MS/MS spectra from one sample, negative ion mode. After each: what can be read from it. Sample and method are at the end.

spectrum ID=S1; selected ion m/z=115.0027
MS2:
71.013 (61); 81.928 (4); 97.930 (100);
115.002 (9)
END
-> The ion is C4H3O4-. This scan alone may not settle the call. Observed at 1.5 min. CE 40.

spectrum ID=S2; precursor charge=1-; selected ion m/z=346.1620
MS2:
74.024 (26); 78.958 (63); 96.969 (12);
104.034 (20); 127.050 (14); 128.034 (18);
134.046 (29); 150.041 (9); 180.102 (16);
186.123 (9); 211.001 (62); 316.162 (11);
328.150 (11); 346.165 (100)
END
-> Neutral losses: H2O to 328.150. Low-mass fragments fit 128.034 C5H6NO3-, 104.034 C3H6NO3-, 74.024 C2H4NO2-. Commonly read as 74.024 (glycinate), though other structures fit. Observed at 1.5 min. CE 40.

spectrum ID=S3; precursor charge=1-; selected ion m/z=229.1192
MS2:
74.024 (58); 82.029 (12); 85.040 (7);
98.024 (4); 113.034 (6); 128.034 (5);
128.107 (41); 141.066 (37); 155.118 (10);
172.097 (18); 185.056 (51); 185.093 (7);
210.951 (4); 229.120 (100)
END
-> Neutral losses: C2H2O3 to 155.118. Low-mass fragments fit 128.034 C5H6NO3-, 113.034 C4H5N2O2-, 98.024 C4H4NO2-, 85.040 C3H5N2O-, 74.024 C2H4NO2-. Commonly read as 74.024 (glycinate), though other structures fit. Observed at 1.5 min. CE 40.

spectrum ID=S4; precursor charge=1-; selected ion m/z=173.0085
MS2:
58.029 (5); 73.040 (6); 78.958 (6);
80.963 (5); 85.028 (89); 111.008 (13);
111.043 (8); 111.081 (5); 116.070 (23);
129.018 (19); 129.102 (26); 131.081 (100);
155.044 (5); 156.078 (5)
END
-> Likely formula C6H6O6 ([M-H]-, ion C6H5O6-). The spectrum may be mixed. Observed at 1.5 min. CE 40.

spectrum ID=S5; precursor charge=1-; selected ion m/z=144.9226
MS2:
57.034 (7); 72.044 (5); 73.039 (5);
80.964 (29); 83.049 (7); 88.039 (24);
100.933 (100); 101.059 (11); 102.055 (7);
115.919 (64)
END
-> Likely inorganic or metal-containing ion. Observed at 1.5 min. CE 40.

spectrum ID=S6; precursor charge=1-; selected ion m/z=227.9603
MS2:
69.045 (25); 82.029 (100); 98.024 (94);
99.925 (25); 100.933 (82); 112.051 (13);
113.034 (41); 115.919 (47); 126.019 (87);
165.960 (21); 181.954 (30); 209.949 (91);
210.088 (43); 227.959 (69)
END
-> Likely inorganic or metal-containing ion. Observed at 1.5 min. CE 40.

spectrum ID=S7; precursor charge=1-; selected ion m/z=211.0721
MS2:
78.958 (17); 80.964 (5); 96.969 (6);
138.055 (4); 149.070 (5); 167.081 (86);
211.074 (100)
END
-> Neutral losses: CO2 to 167.081. Tentative formulas, best first: C9H11N2O4- 0.74; C7H16O5P- 0.22. If right, neutral C9H12N2O4, [M-H]-. If C9H11N2O4-: fragment formulas: 167.081 C8H11N2O2-, 149.070 C8H9N2O-, 138.055 C7H8NO2-. Observed at 1.5 min. CE 40.

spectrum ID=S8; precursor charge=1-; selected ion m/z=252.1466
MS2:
58.040 (3); 80.964 (4); 113.070 (5) (C5H9N2O- loss of C6H9N3O);
141.066 (5) (C6H9N2O2- loss of C5H9N3); 152.057 (7) (C5H6N5O- loss of C6H12O); 153.065 (5) (C7H9N2O2- loss of C4H9N3);
210.124 (100) (C10H16N3O2- loss of CH2N2); 235.119 (8) (C11H15N4O2- loss of NH3); 252.146 (65) (C11H18N5O2- (precursor))
END
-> Tentatively Verpacamide A, NC(N)=NCCCC1NC(=O)C2CCCN2C1=O or a related isomer (C11H19N5O2, [M-H]-). Likely class: Carboxylic acids and derivatives. Observed at 1.5 min. CE 40.
Ranked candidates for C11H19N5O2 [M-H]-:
61% Verpacamide A, NC(N)=NCCCC1NC(=O)C2CCCN2C1=O
39% not listed

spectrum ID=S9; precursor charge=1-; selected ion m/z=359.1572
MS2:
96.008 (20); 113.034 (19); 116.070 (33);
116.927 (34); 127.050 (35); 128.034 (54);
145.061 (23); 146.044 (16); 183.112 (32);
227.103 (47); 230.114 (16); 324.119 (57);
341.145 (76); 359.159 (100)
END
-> Neutral losses: H2O to 341.145, H2O + NH3 to 324.119, C5H7NO3 to 230.114. Tentative formulas, best first: C14H23N4O7- 0.81. If right, neutral C14H24N4O7, [M-H]-. If C14H23N4O7-: fragment formulas: 341.145 C14H21N4O6-, 324.119 C14H18N3O6-, 227.103 C10H15N2O4-, 183.112 C9H15N2O2-, 146.044 C5H8NO4-, 145.061 C5H9N2O3-, 128.034 C5H6NO3-, 127.050 C5H7N2O2-, 116.070 C5H10NO2-, 113.034 C4H5N2O2-, 96.008 C4H2NO2-. Observed at 1.5 min. CE 40.

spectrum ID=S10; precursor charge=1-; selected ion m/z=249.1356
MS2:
67.029 (23) (C3H3N2- loss of C9H14N2O2); 80.964 (82); 93.045 (9) (C5H5N2- loss of C7H12N2O2);
111.019 (6) (C4H3N2O2- loss of C8H14N2); 112.027 (5); 124.028 (5);
167.082 (15) (C8H11N2O2- loss of C4H6N2); 168.089 (5); 169.097 (100) (C8H13N2O2- loss of C4H4N2);
181.097 (6) (C9H13N2O2- loss of C3H4N2); 206.130 (5) (C11H16N3O- loss of HNCO); 231.123 (3);
249.135 (77) (C12H17N4O2- (precursor))
END
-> Tentatively Cyclo(histidyl-leucyl), CC(C)CC1NC(=O)C(Cc2cnc[nH]2)NC1=O or a related isomer (C12H18N4O2, [M-H]-). Likely class: Carboxylic acids and derivatives. Observed at 1.5 min. CE 40.
Ranked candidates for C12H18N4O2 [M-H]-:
62% Cyclo(histidyl-leucyl), CC(C)CC1NC(=O)C(Cc2cnc[nH]2)NC1=O
38% not listed

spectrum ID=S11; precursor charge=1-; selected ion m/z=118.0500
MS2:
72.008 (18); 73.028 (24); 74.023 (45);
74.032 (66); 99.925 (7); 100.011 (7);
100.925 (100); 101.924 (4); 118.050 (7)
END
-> The ion is C4H8NO3-. The spectrum may be mixed. Observed at 1.5 min. CE 40.

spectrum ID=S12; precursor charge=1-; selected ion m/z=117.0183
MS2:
73.028 (100) (C3H5O2- loss of CO2); 99.008 (10) (C4H3O3- loss of H2O); 99.925 (45);
117.018 (28) (C4H5O4- (precursor))
END
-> Tentatively Succinic acid, O=C(O)CCC(=O)O (C4H6O4, [M-H]-). Observed at 1.5 min. CE 40.
Ranked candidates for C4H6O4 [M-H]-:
65% Succinic acid, O=C(O)CCC(=O)O
35% not listed

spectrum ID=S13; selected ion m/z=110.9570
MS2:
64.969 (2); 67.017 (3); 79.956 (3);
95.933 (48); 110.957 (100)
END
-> Likely inorganic or metal-containing ion. The spectrum may be mixed. Observed at 1.5 min. CE 40.

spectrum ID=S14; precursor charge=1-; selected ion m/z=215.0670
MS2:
82.029 (29) (C4H4NO- loss of C4H7NO4); 84.044 (7) (C4H6NO- loss of C4H5NO4); 85.039 (12) (C3H5N2O- loss of C5H6O4);
100.932 (9); 114.933 (14); 116.071 (37) (C5H10NO2- loss of C3HNO3);
128.034 (18) (C5H6NO3- loss of C3H5NO2); 141.066 (61) (C6H9N2O2- loss of C2H2O3); 147.066 (11) (C6H11O4- loss of C2N2O);
153.066 (40) (C7H9N2O2- loss of CH2O3); 171.077 (21) (C7H11N2O3- loss of CO2); 171.149 (48);
185.056 (100) (C7H9N2O4- loss of CH2O); 215.067 (64) (C8H11N2O5- (precursor))
END
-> Tentatively O=C1CCC(C(=O)NC(CO)C(=O)O)N1 or a related isomer (C8H12N2O5, [M-H]-). The spectrum may be mixed. Observed at 1.5 min. CE 40.
Ranked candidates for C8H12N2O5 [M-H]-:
69% O=C1CCC(C(=O)NC(CO)C(=O)O)N1
31% not listed

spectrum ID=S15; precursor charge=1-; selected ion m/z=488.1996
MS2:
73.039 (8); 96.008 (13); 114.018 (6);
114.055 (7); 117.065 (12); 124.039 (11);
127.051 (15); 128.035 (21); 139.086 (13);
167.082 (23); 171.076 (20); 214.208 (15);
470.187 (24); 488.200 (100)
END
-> Neutral losses: H2O to 470.187. Low-mass fragments fit 128.035 C5H6NO3-, 117.065 C4H9N2O2-, 114.055 C5H8NO2-, 114.018 C4H4NO3-, 96.008 C4H2NO2-, 73.039 C2H5N2O-. Tentative formulas, best first: C19H30N5O10- 0.34; C24H30N3O8- 0.25. Observed at 1.5 min. CE 40.
